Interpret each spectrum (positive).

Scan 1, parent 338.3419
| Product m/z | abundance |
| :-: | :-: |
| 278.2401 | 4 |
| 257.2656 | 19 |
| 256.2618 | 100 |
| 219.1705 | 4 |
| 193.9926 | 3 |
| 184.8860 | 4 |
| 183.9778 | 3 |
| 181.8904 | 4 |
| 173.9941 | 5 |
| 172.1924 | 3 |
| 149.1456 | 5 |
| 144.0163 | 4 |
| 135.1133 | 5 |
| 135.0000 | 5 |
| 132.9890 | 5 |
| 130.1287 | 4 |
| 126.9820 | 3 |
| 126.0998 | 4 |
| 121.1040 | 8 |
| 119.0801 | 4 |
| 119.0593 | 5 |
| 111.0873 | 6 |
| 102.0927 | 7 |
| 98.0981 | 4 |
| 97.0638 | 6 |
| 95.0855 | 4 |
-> Likely formula C22H43NO ([M+H]+, ion C22H44NO+). Eluted at 15.1 min.
Peak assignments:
  97.0638 = C6H9O+
  98.0981 = C6H12N+
  102.0927 = C5H12NO+
  256.2618 = C16H34NO+ (loss of C6H10)

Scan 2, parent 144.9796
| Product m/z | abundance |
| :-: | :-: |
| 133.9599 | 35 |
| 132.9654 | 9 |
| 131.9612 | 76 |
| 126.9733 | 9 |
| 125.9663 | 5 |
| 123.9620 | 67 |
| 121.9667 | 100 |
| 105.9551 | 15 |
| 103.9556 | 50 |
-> Likely inorganic or metal-containing ion. Eluted at 15.8 min.

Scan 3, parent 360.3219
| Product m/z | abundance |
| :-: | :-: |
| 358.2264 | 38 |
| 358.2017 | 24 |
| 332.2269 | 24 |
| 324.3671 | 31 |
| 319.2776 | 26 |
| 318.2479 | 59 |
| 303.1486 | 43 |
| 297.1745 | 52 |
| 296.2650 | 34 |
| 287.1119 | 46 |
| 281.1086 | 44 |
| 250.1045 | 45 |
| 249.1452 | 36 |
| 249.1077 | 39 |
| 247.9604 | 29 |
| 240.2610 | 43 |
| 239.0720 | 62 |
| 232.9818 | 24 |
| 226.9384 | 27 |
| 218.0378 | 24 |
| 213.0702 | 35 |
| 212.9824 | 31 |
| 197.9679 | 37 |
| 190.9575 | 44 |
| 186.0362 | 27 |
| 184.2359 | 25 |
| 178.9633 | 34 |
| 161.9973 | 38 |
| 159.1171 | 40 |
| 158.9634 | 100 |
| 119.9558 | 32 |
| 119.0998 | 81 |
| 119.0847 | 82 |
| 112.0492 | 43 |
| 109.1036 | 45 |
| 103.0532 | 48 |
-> Ion formula C22H43NNaO+; adduct and structure open. Another ion of the same compound would help confirm this. Much of the strong signal is not assigned to this ion. Eluted at 15.3 min.

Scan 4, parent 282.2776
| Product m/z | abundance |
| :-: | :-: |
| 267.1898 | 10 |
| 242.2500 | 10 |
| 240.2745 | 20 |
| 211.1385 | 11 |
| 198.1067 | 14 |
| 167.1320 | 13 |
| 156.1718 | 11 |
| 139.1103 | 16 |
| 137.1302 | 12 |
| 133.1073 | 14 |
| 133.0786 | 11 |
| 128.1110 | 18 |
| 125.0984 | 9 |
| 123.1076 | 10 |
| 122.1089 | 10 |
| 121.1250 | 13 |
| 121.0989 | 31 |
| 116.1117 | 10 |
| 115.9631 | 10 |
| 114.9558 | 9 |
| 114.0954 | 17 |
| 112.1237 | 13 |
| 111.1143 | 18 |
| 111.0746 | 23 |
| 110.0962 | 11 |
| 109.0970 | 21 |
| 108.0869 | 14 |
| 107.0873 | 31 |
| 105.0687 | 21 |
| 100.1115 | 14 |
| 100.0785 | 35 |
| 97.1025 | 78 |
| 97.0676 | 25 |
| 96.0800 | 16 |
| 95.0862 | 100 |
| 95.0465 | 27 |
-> Best ion formula, uncertain: C18H36NO+. Much of the strong signal is not assigned to this ion. Eluted at 15.9 min.

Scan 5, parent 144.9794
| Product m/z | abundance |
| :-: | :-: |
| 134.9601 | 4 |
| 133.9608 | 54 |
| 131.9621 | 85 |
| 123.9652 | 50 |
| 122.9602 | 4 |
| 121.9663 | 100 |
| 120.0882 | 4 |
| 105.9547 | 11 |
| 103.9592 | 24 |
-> Likely inorganic or metal-containing ion. Eluted at 15.8 min.

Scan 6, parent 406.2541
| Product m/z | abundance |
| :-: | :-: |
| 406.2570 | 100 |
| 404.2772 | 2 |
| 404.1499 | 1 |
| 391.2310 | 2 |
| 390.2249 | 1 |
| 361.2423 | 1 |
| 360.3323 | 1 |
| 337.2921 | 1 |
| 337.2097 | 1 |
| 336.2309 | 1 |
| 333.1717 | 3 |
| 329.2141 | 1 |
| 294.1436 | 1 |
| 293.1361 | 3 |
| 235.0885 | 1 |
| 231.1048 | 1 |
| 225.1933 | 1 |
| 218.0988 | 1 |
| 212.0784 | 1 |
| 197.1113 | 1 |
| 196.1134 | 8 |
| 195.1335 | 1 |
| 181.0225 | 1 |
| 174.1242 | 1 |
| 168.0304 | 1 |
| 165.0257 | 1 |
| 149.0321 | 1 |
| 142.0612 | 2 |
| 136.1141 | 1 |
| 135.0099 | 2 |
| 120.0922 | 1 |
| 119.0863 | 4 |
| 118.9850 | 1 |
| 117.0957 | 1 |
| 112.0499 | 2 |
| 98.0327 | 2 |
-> [M+H]+ of C30H31N; a weak lead is diAMS, CC(C)(c1ccccc1)c1ccc(Nc2ccc(C(C)(C)c3ccccc3)cc2)cc1 or something close to it. Eluted at 15.1 min.

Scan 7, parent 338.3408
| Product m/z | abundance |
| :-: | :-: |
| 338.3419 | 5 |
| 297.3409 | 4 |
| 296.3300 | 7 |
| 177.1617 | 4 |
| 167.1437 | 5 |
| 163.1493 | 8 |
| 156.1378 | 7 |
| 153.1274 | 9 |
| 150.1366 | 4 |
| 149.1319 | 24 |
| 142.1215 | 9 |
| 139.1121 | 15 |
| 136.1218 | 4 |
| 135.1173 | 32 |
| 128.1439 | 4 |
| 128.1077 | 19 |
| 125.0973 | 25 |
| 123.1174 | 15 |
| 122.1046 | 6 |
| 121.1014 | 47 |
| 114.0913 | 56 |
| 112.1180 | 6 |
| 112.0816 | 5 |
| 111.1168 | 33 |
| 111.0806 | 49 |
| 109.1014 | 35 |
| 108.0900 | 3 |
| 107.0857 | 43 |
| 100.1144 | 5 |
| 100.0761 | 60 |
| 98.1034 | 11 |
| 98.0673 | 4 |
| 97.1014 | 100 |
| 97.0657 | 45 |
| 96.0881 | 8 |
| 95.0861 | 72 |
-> Tentatively the lipid FA 22:1 amide (C22H43NO, [M+H]+). Eluted at 15.2 min.
Peak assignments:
  95.0861 = C7H11+
  97.0657 = C6H9O+
  97.1014 = C7H13+
  100.0761 = C5H10NO+
  107.0857 = C8H11+
  109.1014 = C8H13+
  111.0806 = C7H11O+
  111.1168 = C8H15+
  114.0913 = C6H12NO+
  121.1014 = C9H13+
  123.1174 = C9H15+
  125.0973 = C8H13O+
  128.1077 = C7H14NO+
  135.1173 = C10H15+
  139.1121 = C9H15O+ (loss of C13H29N)
  142.1215 = C8H16NO+ (loss of C14H28)
  149.1319 = C11H17+ (loss of C11H27NO)
  153.1274 = C10H17O+ (loss of C12H27N)
  156.1378 = C9H18NO+ (loss of C13H26)
  163.1493 = C12H19+ (loss of C10H25NO)
  167.1437 = C11H19O+ (loss of C11H25N)
  177.1617 = C13H21+ (loss of C9H23NO)
  296.3300 = C20H42N+ (loss of C2H2O)
  338.3419 = precursor

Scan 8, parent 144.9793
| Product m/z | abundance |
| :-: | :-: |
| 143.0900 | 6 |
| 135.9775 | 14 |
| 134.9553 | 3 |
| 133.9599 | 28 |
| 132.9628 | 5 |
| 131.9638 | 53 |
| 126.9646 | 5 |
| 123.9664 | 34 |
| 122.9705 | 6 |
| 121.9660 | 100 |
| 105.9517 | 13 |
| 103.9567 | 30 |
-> Likely inorganic or metal-containing ion. Eluted at 16.2 min.

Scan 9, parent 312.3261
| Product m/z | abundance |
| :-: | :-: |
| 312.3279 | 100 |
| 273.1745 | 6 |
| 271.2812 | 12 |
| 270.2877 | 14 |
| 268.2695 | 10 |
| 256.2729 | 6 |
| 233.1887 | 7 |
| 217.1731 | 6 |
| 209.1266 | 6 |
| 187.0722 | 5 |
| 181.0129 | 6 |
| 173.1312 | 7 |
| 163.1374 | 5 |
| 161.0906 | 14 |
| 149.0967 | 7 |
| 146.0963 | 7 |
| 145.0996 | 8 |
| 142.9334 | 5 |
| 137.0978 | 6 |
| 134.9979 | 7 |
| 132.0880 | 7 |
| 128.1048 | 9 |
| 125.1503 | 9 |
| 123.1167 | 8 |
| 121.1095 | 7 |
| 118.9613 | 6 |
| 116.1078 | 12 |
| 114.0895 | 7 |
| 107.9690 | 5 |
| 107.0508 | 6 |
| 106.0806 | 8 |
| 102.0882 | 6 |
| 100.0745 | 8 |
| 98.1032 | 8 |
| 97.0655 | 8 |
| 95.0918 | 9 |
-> Best ion formula, uncertain: C20H42NO+. The call may need more than this one scan. Eluted at 15.2 min.

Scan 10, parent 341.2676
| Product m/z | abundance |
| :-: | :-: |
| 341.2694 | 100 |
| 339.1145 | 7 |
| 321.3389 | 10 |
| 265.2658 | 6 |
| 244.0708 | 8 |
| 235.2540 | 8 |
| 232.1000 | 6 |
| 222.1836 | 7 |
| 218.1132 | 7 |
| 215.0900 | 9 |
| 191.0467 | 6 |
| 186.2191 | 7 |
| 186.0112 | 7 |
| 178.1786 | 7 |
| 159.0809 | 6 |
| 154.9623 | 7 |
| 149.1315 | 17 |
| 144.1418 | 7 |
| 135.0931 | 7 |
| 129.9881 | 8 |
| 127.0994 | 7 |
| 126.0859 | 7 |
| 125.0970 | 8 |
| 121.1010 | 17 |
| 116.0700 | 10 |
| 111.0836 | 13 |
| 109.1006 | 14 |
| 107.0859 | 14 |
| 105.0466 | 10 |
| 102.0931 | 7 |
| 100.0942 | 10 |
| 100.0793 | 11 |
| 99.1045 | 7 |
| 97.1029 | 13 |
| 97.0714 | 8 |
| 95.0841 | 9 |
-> Best ion formula, uncertain: C20H37O4+. Eluted at 15.4 min.

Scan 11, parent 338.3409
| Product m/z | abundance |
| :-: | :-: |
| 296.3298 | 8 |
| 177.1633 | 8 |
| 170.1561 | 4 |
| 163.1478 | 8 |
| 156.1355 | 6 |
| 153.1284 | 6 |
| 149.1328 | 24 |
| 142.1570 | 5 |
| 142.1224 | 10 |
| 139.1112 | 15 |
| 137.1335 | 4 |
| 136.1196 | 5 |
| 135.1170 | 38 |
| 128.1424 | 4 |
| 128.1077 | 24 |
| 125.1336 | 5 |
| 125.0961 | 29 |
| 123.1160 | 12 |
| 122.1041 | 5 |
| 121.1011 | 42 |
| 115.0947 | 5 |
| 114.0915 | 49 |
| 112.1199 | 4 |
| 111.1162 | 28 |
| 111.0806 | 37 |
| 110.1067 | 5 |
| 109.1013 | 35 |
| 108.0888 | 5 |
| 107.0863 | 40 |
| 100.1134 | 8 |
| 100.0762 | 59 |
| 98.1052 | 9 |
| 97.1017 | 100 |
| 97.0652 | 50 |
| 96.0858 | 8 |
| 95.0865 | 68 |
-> Tentatively the lipid FA 22:1 amide (C22H43NO, [M+H]+). Eluted at 15.3 min.
Peak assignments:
  95.0865 = C7H11+
  97.0652 = C6H9O+
  97.1017 = C7H13+
  100.0762 = C5H10NO+
  100.1134 = C6H14N+
  107.0863 = C8H11+
  109.1013 = C8H13+
  111.0806 = C7H11O+
  111.1162 = C8H15+
  114.0915 = C6H12NO+
  121.1011 = C9H13+
  123.1160 = C9H15+
  125.0961 = C8H13O+
  125.1336 = C9H17+
  128.1077 = C7H14NO+
  135.1170 = C10H15+
  137.1335 = C10H17+
  139.1112 = C9H15O+ (loss of C13H29N)
  142.1224 = C8H16NO+ (loss of C14H28)
  149.1328 = C11H17+ (loss of C11H27NO)
  153.1284 = C10H17O+ (loss of C12H27N)
  163.1478 = C12H19+ (loss of C10H25NO)
  177.1633 = C13H21+ (loss of C9H23NO)
  296.3298 = C20H42N+ (loss of C2H2O)

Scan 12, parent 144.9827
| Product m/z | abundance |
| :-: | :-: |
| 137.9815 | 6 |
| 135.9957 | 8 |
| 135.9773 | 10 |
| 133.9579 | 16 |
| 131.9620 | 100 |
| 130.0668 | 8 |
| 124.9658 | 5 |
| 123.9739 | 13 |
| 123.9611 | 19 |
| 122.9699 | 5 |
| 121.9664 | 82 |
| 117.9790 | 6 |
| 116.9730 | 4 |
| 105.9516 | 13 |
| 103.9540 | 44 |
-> Likely inorganic or metal-containing ion. Eluted at 15.8 min.

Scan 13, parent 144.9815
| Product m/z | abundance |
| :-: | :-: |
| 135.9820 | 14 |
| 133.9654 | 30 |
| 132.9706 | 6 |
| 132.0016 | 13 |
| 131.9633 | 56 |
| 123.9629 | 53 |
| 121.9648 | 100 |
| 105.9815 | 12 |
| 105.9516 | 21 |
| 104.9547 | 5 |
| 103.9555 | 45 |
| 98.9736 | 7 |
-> Likely inorganic or metal-containing ion. Eluted at 15.9 min.

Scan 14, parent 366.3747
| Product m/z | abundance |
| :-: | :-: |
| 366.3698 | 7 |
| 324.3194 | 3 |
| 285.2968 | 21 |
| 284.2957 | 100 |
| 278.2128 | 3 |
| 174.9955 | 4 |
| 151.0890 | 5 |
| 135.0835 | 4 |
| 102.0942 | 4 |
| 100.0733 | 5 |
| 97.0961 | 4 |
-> Best ion formula, uncertain: C24H48NO+. Eluted at 15.7 min.
Peak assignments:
  284.2957 = C18H38NO+ (loss of C6H10)
  366.3698 = precursor

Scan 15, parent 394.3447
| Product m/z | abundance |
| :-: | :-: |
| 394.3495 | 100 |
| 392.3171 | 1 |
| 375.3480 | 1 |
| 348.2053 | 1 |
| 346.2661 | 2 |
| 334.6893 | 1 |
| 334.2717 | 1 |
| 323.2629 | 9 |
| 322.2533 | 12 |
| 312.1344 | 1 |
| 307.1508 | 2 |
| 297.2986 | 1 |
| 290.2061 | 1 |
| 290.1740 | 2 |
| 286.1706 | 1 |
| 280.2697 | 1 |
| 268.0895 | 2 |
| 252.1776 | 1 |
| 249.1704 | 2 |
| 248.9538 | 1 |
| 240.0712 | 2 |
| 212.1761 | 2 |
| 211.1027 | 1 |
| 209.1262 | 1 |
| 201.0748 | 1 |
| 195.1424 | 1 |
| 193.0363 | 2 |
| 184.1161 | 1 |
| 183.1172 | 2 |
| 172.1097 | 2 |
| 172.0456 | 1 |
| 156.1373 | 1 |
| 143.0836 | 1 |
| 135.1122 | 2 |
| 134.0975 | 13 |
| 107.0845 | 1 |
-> [M+H]+ of C28H43N, probably DODPA, CC(C)(C)CC(C)(C)c1ccc(Nc2ccc(C(C)(C)CC(C)(C)C)cc2)cc1. Eluted at 15.9 min.
Structure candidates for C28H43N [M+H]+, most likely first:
  0.79 DODPA, CC(C)(C)CC(C)(C)c1ccc(Nc2ccc(C(C)(C)CC(C)(C)C)cc2)cc1
  0.21 none of these
Peak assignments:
  107.0845 = C8H11+
  134.0975 = C9H12N+
  183.1172 = C14H15+
  252.1776 = C18H22N+ (loss of C10H22)
  322.2533 = C23H32N+ from *C(C)(C)c1ccc(Nc2ccc(C(C)(C)CC(C)(C)C)cc2)cc1
  394.3495 = precursor

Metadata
Organism: Penicillium solitum
Acquired on: compact
Preparation in this study: Cultures grown on Cheese Curd Agar, extracted with acetonitrile, analysed by LC-MS/MS on a Bruker compact instrument.
Sample metadata: genotype: laeA knockout; medium: Cheese Curd Agar; method: LC-MS/MS, Bruker compact; extract: acetonitrile
Project: 20200304 WT laeA P.solitum extracts
MassIVE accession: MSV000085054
